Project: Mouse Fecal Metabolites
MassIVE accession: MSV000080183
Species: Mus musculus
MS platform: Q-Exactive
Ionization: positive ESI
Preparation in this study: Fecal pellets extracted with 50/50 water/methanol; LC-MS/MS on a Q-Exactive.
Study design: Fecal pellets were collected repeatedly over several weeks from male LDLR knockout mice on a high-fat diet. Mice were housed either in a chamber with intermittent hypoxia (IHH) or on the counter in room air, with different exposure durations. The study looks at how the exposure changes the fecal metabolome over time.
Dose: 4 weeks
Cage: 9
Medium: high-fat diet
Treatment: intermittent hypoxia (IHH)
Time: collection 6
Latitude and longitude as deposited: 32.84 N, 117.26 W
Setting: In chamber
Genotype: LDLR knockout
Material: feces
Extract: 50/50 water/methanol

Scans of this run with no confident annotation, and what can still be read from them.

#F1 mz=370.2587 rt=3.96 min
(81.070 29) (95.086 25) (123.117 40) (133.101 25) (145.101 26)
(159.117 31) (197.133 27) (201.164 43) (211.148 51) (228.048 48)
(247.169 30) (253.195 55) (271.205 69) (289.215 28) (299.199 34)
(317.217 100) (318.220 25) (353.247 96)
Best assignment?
C20H36NO5+; most likely C20H32O5 as [M+NH4]+. No structure assigned. Confidence 0.92.
Peaks: m/z 81.070 C6H9+ | m/z 95.086 C7H11+ | m/z 123.117 C9H15+ | m/z 133.101 C10H13+ | m/z 145.101 C11H13+ | m/z 159.117 C12H15+ | m/z 197.133 C15H17+ | m/z 201.164 C15H21+ | m/z 253.195 C19H25+ | m/z 271.205 C19H27O+ | m/z 289.215 C19H29O2+ | m/z 299.199 C20H27O2+

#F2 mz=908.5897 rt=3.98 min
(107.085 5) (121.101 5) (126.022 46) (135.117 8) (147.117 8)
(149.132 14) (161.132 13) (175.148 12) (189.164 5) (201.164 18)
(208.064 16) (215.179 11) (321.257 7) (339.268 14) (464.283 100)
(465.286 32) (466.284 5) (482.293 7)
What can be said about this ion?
Small ions: 161.132 C12H17+, 149.132 C11H17+, 147.117 C11H15+, 135.117 C10H15+, 121.101 C9H13+, 107.085 C8H11+.

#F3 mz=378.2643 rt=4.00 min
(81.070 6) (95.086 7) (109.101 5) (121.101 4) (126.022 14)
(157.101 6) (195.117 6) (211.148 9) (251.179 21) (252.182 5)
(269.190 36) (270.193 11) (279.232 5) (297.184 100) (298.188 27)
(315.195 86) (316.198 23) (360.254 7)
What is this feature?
C22H36NO4+; most likely C22H32O4 as [M+NH4]+. No structure assigned. Confidence 0.88.
Peaks: m/z 81.070 C6H9+ | m/z 95.086 C7H11+ | m/z 109.101 C8H13+ | m/z 157.101 C12H13+ | m/z 195.117 C15H15+ | m/z 251.179 C19H23+ | m/z 269.190 C19H25O+ | m/z 279.232 C18H31O2+ | m/z 297.184 C20H25O2+ | m/z 315.195 C20H27O3+ | m/z 360.254 C22H34NO3+

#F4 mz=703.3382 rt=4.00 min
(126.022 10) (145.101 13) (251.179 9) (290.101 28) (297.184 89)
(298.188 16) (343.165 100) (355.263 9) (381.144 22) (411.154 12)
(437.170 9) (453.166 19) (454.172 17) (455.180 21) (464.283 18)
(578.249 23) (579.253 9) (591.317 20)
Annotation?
C38H47N4O9+; most likely C38H46N4O9 as [M+H]+. No structure assigned. Confidence 0.73.
Peaks: m/z 145.101 C11H13+ | m/z 251.179 C19H23+ | m/z 290.101 C15H16NO5+ | m/z 297.184 C20H25O2+ | m/z 343.165 C19H23N2O4+ | m/z 355.263 C24H35O2+ | m/z 381.144 C21H21N2O5+ | m/z 453.166 C24H25N2O7+ | m/z 578.249 C31H36N3O8+ | m/z 591.317 C33H43N4O6+

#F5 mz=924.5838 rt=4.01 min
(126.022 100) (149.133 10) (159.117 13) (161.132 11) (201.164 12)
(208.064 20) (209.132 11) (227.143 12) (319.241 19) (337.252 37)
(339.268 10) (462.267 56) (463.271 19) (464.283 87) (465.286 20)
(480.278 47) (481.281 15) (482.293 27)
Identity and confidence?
Small ions: 161.132 C12H17+, 159.117 C12H15+, 149.133 C11H17+.

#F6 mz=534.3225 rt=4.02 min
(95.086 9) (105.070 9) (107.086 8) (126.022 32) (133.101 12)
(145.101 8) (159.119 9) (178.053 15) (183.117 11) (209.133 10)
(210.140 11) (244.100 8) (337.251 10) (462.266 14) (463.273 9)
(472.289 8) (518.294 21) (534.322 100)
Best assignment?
Small ions: 145.101 C11H13+, 133.101 C10H13+, 107.086 C8H11+, 105.070 C8H9+, 95.086 C7H11+. Formula candidates: C30H48NO5S+ (score 0.29, explains 95%).

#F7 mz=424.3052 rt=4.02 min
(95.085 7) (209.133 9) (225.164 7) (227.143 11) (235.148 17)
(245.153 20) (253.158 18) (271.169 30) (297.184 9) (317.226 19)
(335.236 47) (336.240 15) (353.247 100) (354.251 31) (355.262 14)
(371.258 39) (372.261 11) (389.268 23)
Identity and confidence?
Tentatively 7-Ketodeoxycholic acid, CC(CCC(=O)O)C1CCC2C3C(=O)CC4CC(O)CCC4(C)C3CC(O)C12C (C24H38O5, [M+NH4]+). Confidence 0.66.
Possible structures for C24H38O5 [M+NH4]+ (probability): 7-Ketodeoxycholic acid, CC(CCC(=O)O)C1CCC2C3C(=O)CC4CC(O)CCC4(C)C3CC(O)C12C 66% | not listed 34%
Peaks: m/z 95.085 C7H11+ | m/z 209.133 C16H17+ | m/z 225.164 C17H21+ | m/z 227.143 C16H19O+ | m/z 335.236 C24H31O+ | m/z 353.247 C24H33O2+ | m/z 371.258 C24H35O3+ | m/z 389.268 C24H37O4+

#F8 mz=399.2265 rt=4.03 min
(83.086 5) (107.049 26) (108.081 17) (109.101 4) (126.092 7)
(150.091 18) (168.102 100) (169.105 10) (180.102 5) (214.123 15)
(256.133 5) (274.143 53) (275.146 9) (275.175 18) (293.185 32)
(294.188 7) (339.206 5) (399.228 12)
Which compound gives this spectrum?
C23H31N2O4+; most likely C23H30N2O4 as [M+H]+. No structure assigned. Confidence 0.83.
Peaks: m/z 83.086 C6H11+ | m/z 107.049 C7H7O+ | m/z 108.081 C7H10N+ | m/z 109.101 C8H13+ | m/z 126.092 C7H12NO+ | m/z 150.091 C9H12NO+ | m/z 168.102 C9H14NO2+ | m/z 180.102 C10H14NO2+ | m/z 214.123 C14H16NO+ | m/z 256.133 C16H18NO2+ | m/z 274.143 C16H20NO3+ | m/z 275.175 C16H23N2O2+ | m/z 293.185 C16H25N2O3+ | m/z 339.206 C21H27N2O2+ | m/z 399.228 C23H31N2O4+ (precursor)

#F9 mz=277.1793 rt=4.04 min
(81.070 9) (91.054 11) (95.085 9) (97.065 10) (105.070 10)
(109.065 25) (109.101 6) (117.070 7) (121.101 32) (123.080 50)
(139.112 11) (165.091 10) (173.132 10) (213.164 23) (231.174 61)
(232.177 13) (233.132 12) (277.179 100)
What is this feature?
Tentatively 13-Keto-8(14)-Podocarpen-18-oic acid, CC1(C(=O)O)CCCC2(C)C3CCC(=O)C=C3CCC12 (C17H24O3, [M+H]+). Confidence 0.61.
Possible structures for C17H24O3 [M+H]+ (probability): 13-Keto-8(14)-Podocarpen-18-oic acid, CC1(C(=O)O)CCCC2(C)C3CCC(=O)C=C3CCC12 61% | not listed 39%
Peaks: m/z 81.070 C6H9+ | m/z 91.054 C7H7+ | m/z 95.085 C7H11+ | m/z 97.065 C6H9O+ | m/z 105.070 C8H9+ | m/z 109.065 C7H9O+ | m/z 109.101 C8H13+ | m/z 117.070 C9H9+ | m/z 121.101 C9H13+ | m/z 123.080 C8H11O+ | m/z 139.112 C9H15O+ | m/z 165.091 C10H13O2+ | m/z 173.132 C13H17+ | m/z 213.164 C16H21+ | m/z 231.174 C16H23O+ | m/z 277.179 C17H25O3+ (precursor)

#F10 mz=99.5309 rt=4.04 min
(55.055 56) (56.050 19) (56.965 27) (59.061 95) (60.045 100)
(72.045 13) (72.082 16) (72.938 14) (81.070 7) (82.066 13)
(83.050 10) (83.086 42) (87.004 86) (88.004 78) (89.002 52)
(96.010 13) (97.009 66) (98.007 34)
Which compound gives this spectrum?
Unknown.

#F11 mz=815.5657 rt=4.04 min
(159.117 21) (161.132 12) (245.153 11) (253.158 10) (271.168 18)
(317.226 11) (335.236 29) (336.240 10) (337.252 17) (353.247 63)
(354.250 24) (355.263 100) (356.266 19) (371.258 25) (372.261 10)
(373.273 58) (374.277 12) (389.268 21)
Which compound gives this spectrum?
Small ions: 161.132 C12H17+, 159.117 C12H15+.

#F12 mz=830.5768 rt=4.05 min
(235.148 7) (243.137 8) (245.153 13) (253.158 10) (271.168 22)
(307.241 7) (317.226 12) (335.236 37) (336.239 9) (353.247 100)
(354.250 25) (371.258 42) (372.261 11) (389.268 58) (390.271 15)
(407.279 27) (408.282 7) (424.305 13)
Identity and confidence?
Tentatively 3-alpha-7-beta-12-keto, CC(CCC(=O)O)C1CCC2C3C(O)CC4CC(O)CCC4(C)C3CC(=O)C12C (C24H38O5, [2M+NH4]+). Another ion of the same compound would help confirm this. Confidence 0.55.
Peaks: m/z 235.148 C18H19+ | m/z 243.137 C16H19O2+ | m/z 245.153 C16H21O2+ | m/z 253.158 C18H21O+ | m/z 271.168 C18H23O2+ | m/z 307.241 C23H31+ | m/z 317.226 C24H29+ | m/z 335.236 C24H31O+ | m/z 353.247 C24H33O2+ | m/z 371.258 C24H35O3+ | m/z 389.268 C24H37O4+ | m/z 407.279 C24H39O5+ | m/z 424.305 C24H42NO5+

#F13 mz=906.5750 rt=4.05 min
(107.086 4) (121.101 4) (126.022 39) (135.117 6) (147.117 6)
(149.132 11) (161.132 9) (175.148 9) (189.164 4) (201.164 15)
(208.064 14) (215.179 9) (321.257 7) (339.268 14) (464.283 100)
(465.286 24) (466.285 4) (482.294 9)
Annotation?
Small ions: 161.132 C12H17+, 149.132 C11H17+, 147.117 C11H15+, 135.117 C10H15+.

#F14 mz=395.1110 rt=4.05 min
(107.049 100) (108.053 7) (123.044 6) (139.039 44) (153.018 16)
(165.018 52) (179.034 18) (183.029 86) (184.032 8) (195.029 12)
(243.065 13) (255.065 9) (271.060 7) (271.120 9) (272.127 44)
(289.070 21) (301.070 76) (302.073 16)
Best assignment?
C22H19O7+; most likely C22H18O7 as [M+H]+. No structure assigned. Confidence 0.98.
Possible structures for C22H18O7 [M+H]+ (probability): O=C1c2c(O)cc(O)c(Cc3ccccc3O)c2OC(c2ccc(O)cc2)C1O (in silico) 11% | Gericudranin E, O=C1c2c(cc(O)c(Cc3ccc(O)cc3)c2O)OC(c2ccc(O)cc2)C1O 4% | O=C1c2c(cc(O)c(Cc3ccccc3O)c2O)OC(c2ccc(O)cc2)C1O (in silico) 3% | not listed 82%
Peaks: m/z 107.049 C7H7O+ | m/z 123.044 C7H7O2+ | m/z 139.039 C7H7O3+ | m/z 153.018 C7H5O4+ | m/z 165.018 C8H5O4+ | m/z 179.034 C9H7O4+ | m/z 183.029 C8H7O5+ | m/z 195.029 C9H7O5+ | m/z 243.065 C14H11O4+ | m/z 255.065 C15H11O4+ | m/z 271.060 C15H11O5+ | m/z 289.070 C15H13O6+ | m/z 301.070 C16H13O6+

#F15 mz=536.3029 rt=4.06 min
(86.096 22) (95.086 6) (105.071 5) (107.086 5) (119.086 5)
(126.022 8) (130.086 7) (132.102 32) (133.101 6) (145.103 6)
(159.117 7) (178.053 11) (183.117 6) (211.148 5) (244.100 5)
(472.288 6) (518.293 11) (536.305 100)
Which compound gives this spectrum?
Best ion formula, uncertain: C27H47NNaO6S+. Another ion of the same compound would help confirm this. Confidence 0.65.
Peaks: m/z 86.096 C5H12N+ | m/z 95.086 C7H11+ | m/z 107.086 C8H11+ | m/z 119.086 C9H11+ | m/z 126.022 C2H8NO3S+ | m/z 130.086 C6H12NO2+ | m/z 132.102 C6H14NO2+ | m/z 133.101 C10H13+ | m/z 159.117 C12H15+ | m/z 178.053 C6H12NO3S+ | m/z 244.100 C11H18NO3S+ | m/z 472.288 C26H43NNaO3S+ | m/z 518.293 C27H45NNaO5S+ | m/z 536.305 C27H47NNaO6S+ (precursor)

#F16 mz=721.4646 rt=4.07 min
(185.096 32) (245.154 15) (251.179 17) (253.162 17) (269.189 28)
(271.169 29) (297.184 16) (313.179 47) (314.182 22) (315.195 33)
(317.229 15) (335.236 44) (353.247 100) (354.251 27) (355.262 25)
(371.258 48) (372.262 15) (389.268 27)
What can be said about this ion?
Best ion formula, uncertain: C44H65O8+. Another ion of the same compound would help confirm this. Confidence 0.51.
Peaks: m/z 185.096 C13H13O+ | m/z 245.154 C16H21O2+ | m/z 251.179 C19H23+ | m/z 269.189 C19H25O+ | m/z 271.169 C18H23O2+ | m/z 297.184 C20H25O2+ | m/z 313.179 C20H25O3+ | m/z 315.195 C20H27O3+ | m/z 335.236 C24H31O+ | m/z 353.247 C24H33O2+ | m/z 355.262 C24H35O2+ | m/z 371.258 C24H35O3+ | m/z 389.268 C24H37O4+

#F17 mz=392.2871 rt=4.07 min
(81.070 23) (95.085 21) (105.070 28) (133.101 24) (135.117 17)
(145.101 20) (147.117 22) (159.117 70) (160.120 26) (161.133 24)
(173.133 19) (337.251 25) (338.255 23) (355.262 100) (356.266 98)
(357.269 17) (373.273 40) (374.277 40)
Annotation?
C24H39O4+; most likely C24H38O4 as [M+H]+. No structure assigned. The selected precursor is its M+1 isotope peak. Confidence 0.76.

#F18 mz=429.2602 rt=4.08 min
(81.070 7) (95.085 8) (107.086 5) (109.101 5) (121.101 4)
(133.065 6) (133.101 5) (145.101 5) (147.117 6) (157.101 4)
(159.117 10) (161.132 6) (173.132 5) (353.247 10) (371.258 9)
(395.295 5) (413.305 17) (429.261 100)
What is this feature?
C24H38NaO5+; most likely C24H38O5 as [M+Na]+. No structure assigned. Confidence 0.99.
Possible structures for C24H38O5 [M+Na]+ (probability): 3alpha,6beta,7beta-Trihydroxy-5beta-chol-22-en-24-oic Acid, CC(C=CC(=O)O)C1CCC2C3C(O)C(O)C4CC(O)CCC4(C)C3CCC12C 9% | 7-Ketodeoxycholic acid, CC(CCC(=O)O)C1CCC2C3C(=O)CC4CC(O)CCC4(C)C3CC(O)C12C 9% | not listed 82%
Peaks: m/z 81.070 C6H9+ | m/z 95.085 C7H11+ | m/z 107.086 C8H11+ | m/z 109.101 C8H13+ | m/z 121.101 C9H13+ | m/z 133.065 C9H9O+ | m/z 133.101 C10H13+ | m/z 145.101 C11H13+ | m/z 147.117 C11H15+ | m/z 157.101 C12H13+ | m/z 159.117 C12H15+ | m/z 161.132 C12H17+ | m/z 173.132 C13H17+ | m/z 429.261 C24H38NaO5+ (precursor)

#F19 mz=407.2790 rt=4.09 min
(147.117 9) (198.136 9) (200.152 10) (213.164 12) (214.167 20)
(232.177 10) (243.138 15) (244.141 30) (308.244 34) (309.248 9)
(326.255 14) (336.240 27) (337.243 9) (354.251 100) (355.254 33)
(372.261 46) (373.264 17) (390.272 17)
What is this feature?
Ion formula C24H39O5+; adduct and structure open. A better scan would help confirm this. Much of the strong signal is not assigned to this ion.

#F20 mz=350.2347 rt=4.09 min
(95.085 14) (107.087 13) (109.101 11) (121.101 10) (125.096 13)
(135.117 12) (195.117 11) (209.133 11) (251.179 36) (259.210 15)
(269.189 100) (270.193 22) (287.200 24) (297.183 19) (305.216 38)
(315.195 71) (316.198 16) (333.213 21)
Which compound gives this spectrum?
Tentatively CC(C)(O)c1ccc2c(c1)C(O)CC1C(C)(C(=O)O)CCCC21C or a related isomer (C20H28O4, [M+NH4]+). Confidence 0.61.
Possible structures for C20H28O4 [M+NH4]+ (probability): CC(C)(O)c1ccc2c(c1)C(O)CC1C(C)(C(=O)O)CCCC21C 27% | CC(CO)c1ccc2c(c1)C(O)CC1C(C)(C(=O)O)CCCC21C 12% | 1beta,7beta-Dihydroxydehydroabietic acid, CC(C)c1ccc2c(c1)C(O)CC1C(C)(C(=O)O)CCC(O)C21C 5% | CC(C)(O)c1ccc2c(c1)CCC1C(C)(C(=O)O)CCC(O)C21C 3% | CC(O)(CO)c1ccc2c(c1)CCC1C(C)(C(=O)O)CCCC21C 3% | not listed 50%
Peaks: m/z 95.085 C7H11+ | m/z 109.101 C8H13+ | m/z 121.101 C9H13+ | m/z 125.096 C8H13O+ | m/z 135.117 C10H15+ | m/z 251.179 C19H23+ | m/z 269.189 C19H25O+ | m/z 287.200 C19H27O2+ | m/z 297.183 C20H25O2+ | m/z 315.195 C20H27O3+

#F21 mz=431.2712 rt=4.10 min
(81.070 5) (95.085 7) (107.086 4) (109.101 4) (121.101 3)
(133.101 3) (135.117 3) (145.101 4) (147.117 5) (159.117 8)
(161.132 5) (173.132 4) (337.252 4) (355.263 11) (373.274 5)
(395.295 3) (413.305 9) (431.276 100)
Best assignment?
Neutral losses: HCl to 395.295. Small ions: 173.132 C13H17+, 161.132 C12H17+, 159.117 C12H15+, 147.117 C11H15+, 145.101 C11H13+, 135.117 C10H15+, 133.101 C10H13+, 121.101 C9H13+, 109.101 C8H13+, 107.086 C8H11+, 95.085 C7H11+, 81.070 C6H9+.

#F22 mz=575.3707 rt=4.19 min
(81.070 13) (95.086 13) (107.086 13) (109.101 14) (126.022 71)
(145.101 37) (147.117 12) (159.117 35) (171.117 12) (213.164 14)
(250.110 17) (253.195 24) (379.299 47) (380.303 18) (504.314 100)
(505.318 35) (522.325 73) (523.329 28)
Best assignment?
Tentatively CC(CCCC(C)C1CCC2C3C(O)CC4CC(O)CCC4(C)C3CC(O)C12C)C(=O)NCCS(=O)(=O)O or a related isomer (C29H51NO7S, [M+NH4]+). Confidence 0.52.
Possible structures for C29H51NO7S [M+NH4]+ (probability): CC(CCCC(C)C1CCC2C3C(O)CC4CC(O)CCC4(C)C3CC(O)C12C)C(=O)NCCS(=O)(=O)O 27% | CC(CCCC(C)C1CCC2C3C(O)CC4CC(O)CC(O)C4(C)C3CCC12C)C(=O)NCCS(=O)(=O)O 3% | not listed 70%
Peaks: m/z 81.070 C6H9+ | m/z 95.086 C7H11+ | m/z 107.086 C8H11+ | m/z 109.101 C8H13+ | m/z 126.022 C2H8NO3S+ | m/z 145.101 C11H13+ | m/z 147.117 C11H15+ | m/z 159.117 C12H15+ | m/z 171.117 C13H15+ | m/z 213.164 C16H21+ | m/z 250.110 C10H20NO4S+ | m/z 253.195 C19H25+ | m/z 504.314 C29H46NO4S+ | m/z 522.325 C29H48NO5S+

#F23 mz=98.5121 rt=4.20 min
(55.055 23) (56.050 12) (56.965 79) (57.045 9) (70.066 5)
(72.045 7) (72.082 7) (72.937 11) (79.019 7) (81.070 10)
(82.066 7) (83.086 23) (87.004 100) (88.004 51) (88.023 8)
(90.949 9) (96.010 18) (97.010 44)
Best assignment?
Unassigned.

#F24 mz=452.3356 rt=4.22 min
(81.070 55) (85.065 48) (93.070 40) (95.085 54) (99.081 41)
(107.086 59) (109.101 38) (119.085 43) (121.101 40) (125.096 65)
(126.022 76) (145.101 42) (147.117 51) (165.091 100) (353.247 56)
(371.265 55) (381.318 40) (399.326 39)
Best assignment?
Best ion formula, uncertain: C26H46NO5+. Confidence 0.54.
Peaks: m/z 81.070 C6H9+ | m/z 85.065 C5H9O+ | m/z 93.070 C7H9+ | m/z 95.085 C7H11+ | m/z 99.081 C6H11O+ | m/z 107.086 C8H11+ | m/z 109.101 C8H13+ | m/z 119.085 C9H11+ | m/z 121.101 C9H13+ | m/z 125.096 C8H13O+ | m/z 145.101 C11H13+ | m/z 147.117 C11H15+ | m/z 165.091 C10H13O2+ | m/z 353.247 C24H33O2+

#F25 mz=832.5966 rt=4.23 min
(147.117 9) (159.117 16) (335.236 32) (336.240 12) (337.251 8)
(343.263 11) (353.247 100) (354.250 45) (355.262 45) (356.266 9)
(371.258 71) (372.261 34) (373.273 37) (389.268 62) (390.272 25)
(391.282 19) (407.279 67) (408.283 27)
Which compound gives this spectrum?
Small ions: 159.117 C12H15+, 147.117 C11H15+.
